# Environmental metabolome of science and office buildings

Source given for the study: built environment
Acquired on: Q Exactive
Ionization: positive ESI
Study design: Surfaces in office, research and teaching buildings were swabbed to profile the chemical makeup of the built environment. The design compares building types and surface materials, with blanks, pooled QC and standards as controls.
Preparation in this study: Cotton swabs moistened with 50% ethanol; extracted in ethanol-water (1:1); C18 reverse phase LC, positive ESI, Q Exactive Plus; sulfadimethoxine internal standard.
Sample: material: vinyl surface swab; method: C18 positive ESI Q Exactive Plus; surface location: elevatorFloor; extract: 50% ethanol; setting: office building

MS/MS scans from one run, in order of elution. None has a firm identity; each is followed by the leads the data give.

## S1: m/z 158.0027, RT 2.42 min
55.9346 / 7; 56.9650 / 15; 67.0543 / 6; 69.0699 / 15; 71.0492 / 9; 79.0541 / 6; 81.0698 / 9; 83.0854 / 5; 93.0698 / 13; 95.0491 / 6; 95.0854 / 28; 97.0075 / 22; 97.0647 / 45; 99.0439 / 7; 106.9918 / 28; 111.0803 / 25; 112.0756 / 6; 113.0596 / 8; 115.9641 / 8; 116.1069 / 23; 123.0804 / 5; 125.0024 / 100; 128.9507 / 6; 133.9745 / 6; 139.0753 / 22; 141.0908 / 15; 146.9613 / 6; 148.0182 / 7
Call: Formula: undetermined. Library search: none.

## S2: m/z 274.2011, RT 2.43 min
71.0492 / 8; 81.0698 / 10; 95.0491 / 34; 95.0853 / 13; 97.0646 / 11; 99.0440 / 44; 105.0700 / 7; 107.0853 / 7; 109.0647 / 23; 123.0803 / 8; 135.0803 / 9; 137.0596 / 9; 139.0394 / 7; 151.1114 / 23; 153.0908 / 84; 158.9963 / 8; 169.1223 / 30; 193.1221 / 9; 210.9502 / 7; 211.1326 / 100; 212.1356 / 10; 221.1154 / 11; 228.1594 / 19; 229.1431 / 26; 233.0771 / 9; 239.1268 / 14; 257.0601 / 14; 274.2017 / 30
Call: Ion C14H28NO4+, likely [M+NH4]+ of C14H24O4; structure open. Estimated probability 0.74.
Peak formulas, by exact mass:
- 71.0492 C4H7O+
- 81.0698 C6H9+
- 95.0491 C6H7O+
- 95.0853 C7H11+
- 97.0646 C6H9O+
- 99.0440 C5H7O2+
- 105.0700 C8H9+
- 107.0853 C8H11+
- 109.0647 C7H9O+
- 123.0803 C8H11O+
- 135.0803 C9H11O+
- 137.0596 C8H9O2+
- 139.0394 C7H7O3+
- 169.1223 C10H17O2+
- 193.1221 C12H17O2+
- 211.1326 C12H19O3+
- 228.1594 C12H22NO3+
- 229.1431 C12H21O4+
- 274.2017 precursor

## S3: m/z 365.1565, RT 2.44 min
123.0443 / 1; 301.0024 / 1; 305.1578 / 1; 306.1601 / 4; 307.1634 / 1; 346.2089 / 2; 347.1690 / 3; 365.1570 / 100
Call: Best ion formula, uncertain: C17H26NaO7+. This scan alone may not settle the call.
